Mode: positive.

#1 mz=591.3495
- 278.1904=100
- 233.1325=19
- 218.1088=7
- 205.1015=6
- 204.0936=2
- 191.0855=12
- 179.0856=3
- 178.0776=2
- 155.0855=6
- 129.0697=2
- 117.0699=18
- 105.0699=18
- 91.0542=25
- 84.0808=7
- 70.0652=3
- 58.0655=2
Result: By mass alone: 155.0855 C12H11+, 117.0699 C9H9+, 105.0699 C8H9+, 91.0542 C7H7+, 84.0808 C5H10N+. Ranked ion formulas (unconfirmed): C28H51N2O11+ (100% of fragment height). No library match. Retention 154 s.

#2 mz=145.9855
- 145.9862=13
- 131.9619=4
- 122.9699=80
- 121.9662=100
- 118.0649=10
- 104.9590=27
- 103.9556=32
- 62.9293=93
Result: Likely inorganic or metal-containing ion. Estimated probability 0.80. Retention 154 s.

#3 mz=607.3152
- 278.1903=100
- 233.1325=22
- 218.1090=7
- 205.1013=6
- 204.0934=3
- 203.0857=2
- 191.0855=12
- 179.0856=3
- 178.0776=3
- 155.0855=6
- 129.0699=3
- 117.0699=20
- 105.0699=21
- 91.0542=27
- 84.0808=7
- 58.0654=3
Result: By mass alone: 155.0855 C12H11+, 117.0699 C9H9+, 105.0699 C8H9+, 91.0542 C7H7+, 84.0808 C5H10N+. No confident formula. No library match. Retention 155 s.

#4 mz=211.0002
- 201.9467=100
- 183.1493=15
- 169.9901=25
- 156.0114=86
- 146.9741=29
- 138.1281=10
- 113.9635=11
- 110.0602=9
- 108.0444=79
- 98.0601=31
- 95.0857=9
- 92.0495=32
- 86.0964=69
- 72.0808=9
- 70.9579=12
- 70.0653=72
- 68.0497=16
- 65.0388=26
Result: No confident formula. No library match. Retention 156 s.

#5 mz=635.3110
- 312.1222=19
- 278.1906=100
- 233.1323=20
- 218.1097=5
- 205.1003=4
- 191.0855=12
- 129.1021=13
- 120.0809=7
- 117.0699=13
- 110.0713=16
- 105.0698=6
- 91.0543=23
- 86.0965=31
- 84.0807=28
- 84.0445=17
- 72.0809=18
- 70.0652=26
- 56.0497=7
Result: By mass alone: 129.1021 C6H13N2O+, 120.0809 C8H10N+, 117.0699 C9H9+, 110.0713 C5H8N3+, 105.0698 C8H9+, 91.0543 C7H7+, 86.0965 C5H12N+, 84.0807 C5H10N+, 84.0445 C4H6NO+, 72.0809 C4H10N+, 70.0652 C4H8N+, 56.0497 C3H6N+. Ranked ion formulas (unconfirmed): C39H43N2O6+ (90% of fragment height). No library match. Retention 157 s.

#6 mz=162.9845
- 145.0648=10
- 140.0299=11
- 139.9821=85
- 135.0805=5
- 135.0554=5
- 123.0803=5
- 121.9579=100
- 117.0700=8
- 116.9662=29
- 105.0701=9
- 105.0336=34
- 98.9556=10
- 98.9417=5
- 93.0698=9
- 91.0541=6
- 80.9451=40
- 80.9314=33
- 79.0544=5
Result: No confident formula. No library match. Retention 159 s.

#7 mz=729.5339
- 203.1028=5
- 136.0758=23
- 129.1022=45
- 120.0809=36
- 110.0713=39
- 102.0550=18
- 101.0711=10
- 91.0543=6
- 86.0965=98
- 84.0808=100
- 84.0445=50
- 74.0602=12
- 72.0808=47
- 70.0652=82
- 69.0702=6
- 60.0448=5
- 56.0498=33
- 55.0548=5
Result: By mass alone: 136.0758 C8H10NO+, 129.1022 C6H13N2O+, 120.0809 C8H10N+, 110.0713 C5H8N3+, 102.0550 C4H8NO2+, 101.0711 C4H9N2O+, 91.0543 C7H7+, 86.0965 C5H12N+, 84.0808 C5H10N+, 84.0445 C4H6NO+, 74.0602 C3H8NO+, 72.0808 C4H10N+, 70.0652 C4H8N+, 69.0702 C5H9+, 56.0498 C3H6N+. No confident formula. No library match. Retention 159 s.

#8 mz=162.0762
- 162.0769=17 C6H12NO4+ precursor
- 144.0447=31
- 138.9850=15
- 134.0805=6 C5H12NO3+ loss of CO
- 134.0603=36
- 130.0498=23 C5H8NO3+ loss of CH4O
- 120.0807=11
- 120.0654=11 C4H10NO3+ loss of C2H2O
- 118.0651=11
- 116.0707=50 C5H10NO2+ loss of CH2O2
- 116.0491=31
- 113.9637=11
- 106.0652=13
- 102.0552=16 C4H8NO2+ loss of C2H4O2
- 98.0602=10 C5H8NO+ loss of CH2O2 + H2O
- 84.0445=100 C4H6NO+ loss of C2H6O3
- 74.0601=13 C3H8NO+ loss of C3H4O3
- 56.0498=20 C3H6N+
Result: Tentatively Glutamic acid gamma methyl ester, COC(=O)CCC(N)C(=O)O or a related isomer (C6H11NO4, [M+H]+). Likely class: Carboxylic acids and derivatives. Estimated probability 0.60. Retention 159 s.
Candidates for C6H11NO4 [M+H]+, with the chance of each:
- Glutamic acid gamma methyl ester, COC(=O)CCC(N)C(=O)O: 30%
- Aminoadipate, NC(CCCC(=O)O)C(=O)O: 4%
- methyl glutamate, COC(=O)C(N)CCC(=O)O: 3%
- other: 63%

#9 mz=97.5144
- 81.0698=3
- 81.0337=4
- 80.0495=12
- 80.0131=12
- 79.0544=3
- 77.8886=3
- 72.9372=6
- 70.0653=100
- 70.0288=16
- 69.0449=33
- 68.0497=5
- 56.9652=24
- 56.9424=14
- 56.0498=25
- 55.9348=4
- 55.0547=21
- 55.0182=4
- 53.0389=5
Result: No confident formula. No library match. Retention 159 s.

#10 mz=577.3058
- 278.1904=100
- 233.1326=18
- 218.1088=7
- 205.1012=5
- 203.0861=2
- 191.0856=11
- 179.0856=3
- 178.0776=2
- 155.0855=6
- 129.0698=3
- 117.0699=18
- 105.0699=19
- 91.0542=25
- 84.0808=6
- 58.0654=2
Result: By mass alone: 155.0855 C12H11+, 117.0699 C9H9+, 105.0699 C8H9+, 91.0542 C7H7+, 84.0808 C5H10N+. Ranked ion formulas (unconfirmed): C37H41N2O4+ (100% of fragment height). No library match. Retention 163 s.

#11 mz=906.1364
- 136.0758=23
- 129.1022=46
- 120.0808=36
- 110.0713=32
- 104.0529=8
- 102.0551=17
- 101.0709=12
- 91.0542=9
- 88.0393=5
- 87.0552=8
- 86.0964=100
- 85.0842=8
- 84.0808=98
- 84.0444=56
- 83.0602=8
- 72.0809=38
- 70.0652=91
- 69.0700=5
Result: By mass alone: 136.0758 C8H10NO+, 129.1022 C6H13N2O+, 120.0808 C8H10N+, 110.0713 C5H8N3+, 102.0551 C4H8NO2+, 101.0709 C4H9N2O+, 91.0542 C7H7+, 87.0552 C3H7N2O+, 86.0964 C5H12N+, 84.0808 C5H10N+, 84.0444 C4H6NO+, 83.0602 C4H7N2+, 72.0809 C4H10N+, 70.0652 C4H8N+. No confident formula. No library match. Retention 165 s.

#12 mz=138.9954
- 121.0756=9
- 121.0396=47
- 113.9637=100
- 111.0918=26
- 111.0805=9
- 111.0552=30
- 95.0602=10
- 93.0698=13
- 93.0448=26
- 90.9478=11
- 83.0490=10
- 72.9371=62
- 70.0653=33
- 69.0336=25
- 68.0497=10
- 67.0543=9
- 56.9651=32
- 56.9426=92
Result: Likely inorganic or metal-containing ion. Estimated probability 0.80. Retention 166 s.

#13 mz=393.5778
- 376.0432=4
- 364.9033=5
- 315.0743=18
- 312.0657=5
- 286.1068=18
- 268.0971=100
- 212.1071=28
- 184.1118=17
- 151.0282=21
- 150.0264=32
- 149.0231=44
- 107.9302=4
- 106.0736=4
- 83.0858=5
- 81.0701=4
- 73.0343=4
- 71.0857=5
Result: By mass alone: 83.0858 C6H11+, 71.0857 C5H11+. No confident formula. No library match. Retention 167 s.

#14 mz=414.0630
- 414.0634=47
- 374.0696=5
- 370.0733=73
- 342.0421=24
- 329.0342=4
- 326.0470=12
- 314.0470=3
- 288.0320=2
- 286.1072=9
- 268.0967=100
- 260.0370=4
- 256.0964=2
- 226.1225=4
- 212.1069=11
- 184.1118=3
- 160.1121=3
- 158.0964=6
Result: Losses from the precursor: CO2 to 370.0733. Ranked ion formulas (unconfirmed): C12H20N3O9S2+ (97% of fragment height). The first would be C12H19N3O9S2 as [M+H]+. Assuming C12H20N3O9S2+: peaks explained: 370.0733 C11H20N3O7S2+, 342.0421 C9H16N3O7S2+, 326.0470 C9H16N3O6S2+, 268.0967 C8H18N3O5S+, 260.0370 C5H14N3O5S2+, 158.0964 C11H12N+. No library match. Retention 169 s.

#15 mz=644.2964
- 314.1384=23 C18H20NO4+
- 286.1069=16 C16H16NO4+ (piece *OC(=O)c1cc2cc3c4c(c2oc1=O)CCCN4CCC3)
- 268.0968=100 C16H14NO3+ (piece *C(=O)c1cc2cc3c4c(c2oc1=O)CCCN4CCC3)
- 212.1068=7 C14H14NO+
- 184.1125=3
Result: Likely Coumarin 314, CCOC(=O)c1cc2cc3c4c(c2oc1=O)CCCN4CCC3 (C18H19NO4, [2M+NH4]+). This ion alone may not settle the call. Estimated probability 0.74. Retention 170 s.

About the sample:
Source: Mus musculus
Acquired on: Q Exactive
Preparation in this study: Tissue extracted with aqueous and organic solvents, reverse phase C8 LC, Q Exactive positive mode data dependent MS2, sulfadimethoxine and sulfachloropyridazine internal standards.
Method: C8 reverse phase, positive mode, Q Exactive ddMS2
Data set: Mice GIMap Small-Intestine Positive
